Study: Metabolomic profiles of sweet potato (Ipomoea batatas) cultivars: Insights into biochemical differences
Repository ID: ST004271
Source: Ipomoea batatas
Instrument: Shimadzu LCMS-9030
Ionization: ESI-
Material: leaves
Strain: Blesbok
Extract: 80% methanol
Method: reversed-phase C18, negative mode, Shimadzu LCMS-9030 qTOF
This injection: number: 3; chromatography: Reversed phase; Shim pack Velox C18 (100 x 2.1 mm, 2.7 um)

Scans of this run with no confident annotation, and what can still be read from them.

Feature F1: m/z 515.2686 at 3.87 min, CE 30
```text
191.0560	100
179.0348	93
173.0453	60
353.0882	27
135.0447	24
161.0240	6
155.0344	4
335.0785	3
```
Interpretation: Likely multiply charged ion. This ion alone may not settle the call. Estimated probability 0.90. The spectrum may be mixed.

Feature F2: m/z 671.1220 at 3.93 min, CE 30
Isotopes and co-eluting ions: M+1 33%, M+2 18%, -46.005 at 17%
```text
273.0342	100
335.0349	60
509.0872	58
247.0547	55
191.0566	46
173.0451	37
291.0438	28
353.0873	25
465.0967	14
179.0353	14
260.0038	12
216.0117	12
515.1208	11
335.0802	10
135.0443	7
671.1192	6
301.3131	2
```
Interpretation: Formula candidates: C26H27N2O19- (98% of fragment height).

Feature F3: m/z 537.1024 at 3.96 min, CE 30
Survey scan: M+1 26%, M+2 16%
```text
375.0696	100 (C16H16NaO9-)
201.0159	20 (C9H6NaO4-)
179.0339	18 (C9H7O4- caffeate)
161.0237	9 (C9H5O3- (piece *C(=O)C=Cc1ccc(O)c(O)c1))
173.0442	8
335.0772	5 (C16H15O8-)
135.0443	5 (C8H7O2- (piece *C=Cc1ccc(O)c(O)c1))
493.1756	2
515.1162	2
```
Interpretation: Likely 3,4-di-O-caffeoylquinic acid, O=C(C=Cc1ccc(O)c(O)c1)OC1CC(O)(C(=O)O)CC(O)C1OC(=O)C=Cc1ccc(O)c(O)c1 (C25H24O12, [M+Na-2H]-). Class: Organooxygen compounds. This ion alone may not settle the call. Estimated probability 0.74.

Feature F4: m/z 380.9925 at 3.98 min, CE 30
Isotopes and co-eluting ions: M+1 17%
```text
151.0030	100
178.9987	72
301.0356	70 (C15H9O7- (SO3 lost))
107.0125	17
121.0289	11 (C7H5O2-)
```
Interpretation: Tentatively quercetin 3'-sulfate, O=c1c(O)c(-c2ccc(O)c(OS(=O)(=O)O)c2)oc2cc(O)cc(O)c12 or a related isomer (C15H10O10S, [M-H]-). Class: Flavonoids. Estimated probability 0.52.
Structure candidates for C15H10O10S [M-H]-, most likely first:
  Quercetin 3-O-sulfate, O=c1c(OS(=O)(=O)O)c(-c2ccc(O)c(O)c2)oc2cc(O)cc(O)c12 30%
  quercetin 3'-sulfate, O=c1c(O)c(-c2ccc(O)c(OS(=O)(=O)O)c2)oc2cc(O)cc(O)c12 19%
  O=c1c(O)c(-c2ccc(OS(=O)(=O)O)c(O)c2)oc2cc(O)cc(O)c12 11%
  something else 40%

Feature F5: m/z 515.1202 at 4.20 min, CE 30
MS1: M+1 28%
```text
191.0561	100 (C7H11O6- quinate)
179.0348	80 (C9H7O4- caffeate)
173.0453	50 (C7H9O5-)
353.0877	30 (C16H17O9-)
135.0446	23 (C8H7O2- (piece *C=Cc1ccc(O)c(O)c1))
161.0254	5
155.0345	3
191.1354	3
```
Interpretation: Likely 3,4-di-O-caffeoylquinic acid, O=C(C=Cc1ccc(O)c(O)c1)OC1CC(O)(C(=O)O)CC(O)C1OC(=O)C=Cc1ccc(O)c(O)c1 (C25H24O12, [M-H]-). Class: Organooxygen compounds. Estimated probability 0.70.
Structure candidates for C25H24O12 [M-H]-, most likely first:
  3,4-di-O-caffeoylquinic acid, O=C(C=Cc1ccc(O)c(O)c1)OC1CC(O)(C(=O)O)CC(O)C1OC(=O)C=Cc1ccc(O)c(O)c1 70%
  Isochlorogenic acid A, O=C(C=Cc1ccc(O)c(O)c1)OC1CC(O)(C(=O)O)CC(OC(=O)C=Cc2ccc(O)c(O)c2)C1O 5%
  something else 25%

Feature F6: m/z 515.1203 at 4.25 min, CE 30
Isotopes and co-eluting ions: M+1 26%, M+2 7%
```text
191.0558	100 (C7H11O6- quinate)
179.0345	81 (C9H7O4- caffeate)
173.0454	43 (C7H9O5-)
353.0880	27 (C16H17O9-)
135.0448	16 (C8H7O2- (piece *C=Cc1ccc(O)c(O)c1))
161.0246	4 (C9H5O3- (piece *C(=O)C=Cc1ccc(O)c(O)c1))
155.0338	3
137.0230	2
```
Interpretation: Likely 3,4-di-O-caffeoylquinic acid, O=C(C=Cc1ccc(O)c(O)c1)OC1CC(O)(C(=O)O)CC(O)C1OC(=O)C=Cc1ccc(O)c(O)c1 (C25H24O12, [M-H]-). Class: Organooxygen compounds. Estimated probability 0.70.
Structure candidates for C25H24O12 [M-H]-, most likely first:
  3,4-di-O-caffeoylquinic acid, O=C(C=Cc1ccc(O)c(O)c1)OC1CC(O)(C(=O)O)CC(O)C1OC(=O)C=Cc1ccc(O)c(O)c1 70%
  Isochlorogenic acid A, O=C(C=Cc1ccc(O)c(O)c1)OC1CC(O)(C(=O)O)CC(OC(=O)C=Cc2ccc(O)c(O)c2)C1O 5%
  something else 25%

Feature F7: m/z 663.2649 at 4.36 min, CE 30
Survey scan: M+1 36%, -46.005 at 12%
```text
619.2769	100 (C32H43O12- (CO2 lost))
161.0243	46 (C9H5O3-)
179.0349	7 (C9H7O4-)
173.0456	6 (C7H9O5-)
501.2731	6
135.0453	4 (C8H7O2-)
619.1160	3
```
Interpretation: Tentative composition C33H43O14-. Estimated probability 0.80.

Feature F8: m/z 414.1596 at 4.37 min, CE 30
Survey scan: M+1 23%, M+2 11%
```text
334.2017	100 (C19H28NO4- (SO3 lost))
164.0721	85 (C9H10NO2-)
186.1502	24 (C10H20NO2-)
147.0431	18
```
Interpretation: C19H28NO7S-; most likely C19H29NO7S as [M-H]-. No structure assigned. Class: Carboxylic acids and derivatives. Estimated probability 0.89.
Structure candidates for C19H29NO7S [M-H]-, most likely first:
  O=C(CCCCCCCCCOS(=O)(=O)O)NC(Cc1ccccc1)C(=O)O (in silico) 14%
  something else 86%

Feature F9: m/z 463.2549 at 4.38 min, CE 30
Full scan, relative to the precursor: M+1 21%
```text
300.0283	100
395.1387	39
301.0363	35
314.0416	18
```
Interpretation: Tentative composition C22H39O10-. This scan alone may not settle the call. Some main peaks are unassigned, so the spectrum may be mixed.

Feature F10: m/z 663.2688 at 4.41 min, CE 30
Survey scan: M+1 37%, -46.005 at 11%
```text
619.2763	100 (C32H43O12- (CO2 lost))
161.0243	38 (C9H5O3-)
173.0452	23 (C7H9O5-)
501.2711	16
327.2183	12 (C18H31O5-)
179.0354	7 (C9H7O4-)
577.2696	4
135.0453	3
```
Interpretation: Tentative composition C33H43O14-. Estimated probability 0.80.

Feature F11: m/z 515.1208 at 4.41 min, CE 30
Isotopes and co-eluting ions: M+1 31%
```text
191.0561	100 (C7H11O6- quinate)
179.0345	82 (C9H7O4- caffeate)
173.0451	38 (C7H9O5-)
135.0447	28 (C8H7O2- (piece *C=Cc1ccc(O)c(O)c1))
353.0878	27 (C16H17O9-)
161.0234	10 (C9H5O3- (piece *C(=O)C=Cc1ccc(O)c(O)c1))
191.1395	7
155.0354	4 (C7H7O4-)
```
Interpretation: Likely 3,4-di-O-caffeoylquinic acid, O=C(C=Cc1ccc(O)c(O)c1)OC1CC(O)(C(=O)O)CC(O)C1OC(=O)C=Cc1ccc(O)c(O)c1 (C25H24O12, [M-H]-). Class: Organooxygen compounds. Estimated probability 0.70.
Structure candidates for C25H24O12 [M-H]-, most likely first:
  3,4-di-O-caffeoylquinic acid, O=C(C=Cc1ccc(O)c(O)c1)OC1CC(O)(C(=O)O)CC(O)C1OC(=O)C=Cc1ccc(O)c(O)c1 70%
  Isochlorogenic acid A, O=C(C=Cc1ccc(O)c(O)c1)OC1CC(O)(C(=O)O)CC(OC(=O)C=Cc2ccc(O)c(O)c2)C1O 5%
  something else 25%

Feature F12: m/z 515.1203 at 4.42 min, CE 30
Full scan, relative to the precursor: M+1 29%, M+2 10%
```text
191.0558	100 (C7H11O6- quinate)
179.0348	78 (C9H7O4- caffeate)
173.0453	40 (C7H9O5-)
353.0884	22 (C16H17O9-)
135.0449	19 (C8H7O2- (piece *C=Cc1ccc(O)c(O)c1))
161.0241	7 (C9H5O3- (piece *C(=O)C=Cc1ccc(O)c(O)c1))
155.0352	3
335.0801	2
```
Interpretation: Likely 3,4-di-O-caffeoylquinic acid, O=C(C=Cc1ccc(O)c(O)c1)OC1CC(O)(C(=O)O)CC(O)C1OC(=O)C=Cc1ccc(O)c(O)c1 (C25H24O12, [M-H]-). Class: Organooxygen compounds. Estimated probability 0.70.
Structure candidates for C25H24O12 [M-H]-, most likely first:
  3,4-di-O-caffeoylquinic acid, O=C(C=Cc1ccc(O)c(O)c1)OC1CC(O)(C(=O)O)CC(O)C1OC(=O)C=Cc1ccc(O)c(O)c1 70%
  Isochlorogenic acid A, O=C(C=Cc1ccc(O)c(O)c1)OC1CC(O)(C(=O)O)CC(OC(=O)C=Cc2ccc(O)c(O)c2)C1O 5%
  something else 25%

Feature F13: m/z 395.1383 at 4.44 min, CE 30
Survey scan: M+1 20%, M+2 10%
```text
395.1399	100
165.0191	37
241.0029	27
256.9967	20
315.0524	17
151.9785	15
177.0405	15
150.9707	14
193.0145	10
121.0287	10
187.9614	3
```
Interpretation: Formula candidates: C16H27O9S- (85% of fragment height). Assuming C16H27O9S-: assigned ions: 256.9967 C6H9O9S-, 241.0029 C6H9O8S-, 193.0145 C9H5O5-, 177.0405 C6H9O6-, 165.0191 C8H5O4-, 150.9707 C3H3O5S-, 121.0287 C7H5O2-.

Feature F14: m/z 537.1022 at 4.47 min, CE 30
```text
375.0716	100 (C18H15O9-)
161.0244	99 (C9H5O3- (piece *C(=O)C=Cc1ccc(O)c(O)c1))
179.0343	36 (C9H7O4- caffeate)
493.2076	25
201.0166	21 (C9H6NaO4-)
135.0442	9 (C8H7O2- (piece *C=Cc1ccc(O)c(O)c1))
383.1671	8
173.0435	8 (C5H10NaO5-)
```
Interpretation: Likely 3,4-di-O-caffeoylquinic acid, O=C(C=Cc1ccc(O)c(O)c1)OC1CC(O)(C(=O)O)CC(O)C1OC(=O)C=Cc1ccc(O)c(O)c1 (C25H24O12, [M+Na-2H]-). Class: Organooxygen compounds. This ion alone may not settle the call. Estimated probability 0.74. The spectrum may be mixed.

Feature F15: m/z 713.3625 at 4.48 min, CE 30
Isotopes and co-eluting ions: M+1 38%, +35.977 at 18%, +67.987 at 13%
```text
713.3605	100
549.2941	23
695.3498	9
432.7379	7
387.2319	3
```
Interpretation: Tentative composition C32H57O17-. This scan alone may not settle the call.

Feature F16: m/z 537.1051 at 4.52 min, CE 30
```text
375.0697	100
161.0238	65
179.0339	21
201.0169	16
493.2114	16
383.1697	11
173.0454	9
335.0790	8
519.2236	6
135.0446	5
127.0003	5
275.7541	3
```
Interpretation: Tentative composition C27H21O12-. The spectrum may be mixed.

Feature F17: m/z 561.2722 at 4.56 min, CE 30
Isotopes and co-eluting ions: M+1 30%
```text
161.0243	100 (C9H5O3-)
561.2712	58 (C30H41O10- precursor)
517.2104	18
133.0296	12 (C8H5O2-)
179.0351	9 (C9H7O4-)
195.0302	6 (C9H7O5-)
143.9977	3
```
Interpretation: C30H41O10-; most likely C30H42O10 as [M-H]-. No structure assigned. Class: Prenol lipids. Estimated probability 0.90.

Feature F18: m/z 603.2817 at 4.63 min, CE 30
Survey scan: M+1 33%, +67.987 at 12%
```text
603.2817	100 (C32H43O11- precursor)
161.0239	88 (C9H5O3-)
179.0343	8 (C9H7O4-)
380.7716	2
```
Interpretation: Tentative composition C32H43O11-. Estimated probability 0.68.

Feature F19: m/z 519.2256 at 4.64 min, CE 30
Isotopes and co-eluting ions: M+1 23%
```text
161.0242	100 (C9H5O3-)
519.2246	27 (C27H35O10- precursor)
179.0351	11 (C9H7O4-)
133.0279	9
135.0456	6 (C8H7O2-)
```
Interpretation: Tentative composition C27H35O10-. Estimated probability 0.73.

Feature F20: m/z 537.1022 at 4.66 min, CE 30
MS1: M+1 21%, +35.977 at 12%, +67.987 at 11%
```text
375.0711	100 (C18H15O9-)
201.0162	23 (C9H6NaO4-)
161.0226	14 (C7H6NaO3-)
179.0349	12 (C9H7O4- caffeate)
```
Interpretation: Likely 3,4-di-O-caffeoylquinic acid, O=C(C=Cc1ccc(O)c(O)c1)OC1CC(O)(C(=O)O)CC(O)C1OC(=O)C=Cc1ccc(O)c(O)c1 (C25H24O12, [M+Na-2H]-). Class: Organooxygen compounds. This ion alone may not settle the call. Estimated probability 0.74.

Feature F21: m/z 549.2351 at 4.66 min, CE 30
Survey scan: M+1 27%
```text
161.0241	100 (C9H5O3-)
549.2367	21 (C28H37O11- precursor)
173.0450	12 (C7H9O5-)
133.0296	8 (C8H5O2-)
179.0352	8 (C9H7O4-)
```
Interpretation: Tentative composition C28H37O11-. This scan alone may not settle the call. Estimated probability 0.74.

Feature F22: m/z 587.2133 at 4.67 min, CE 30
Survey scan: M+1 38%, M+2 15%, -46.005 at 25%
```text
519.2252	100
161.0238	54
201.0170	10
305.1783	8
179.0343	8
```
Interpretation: Tentative composition C28H36NaO12-. This ion alone may not settle the call.
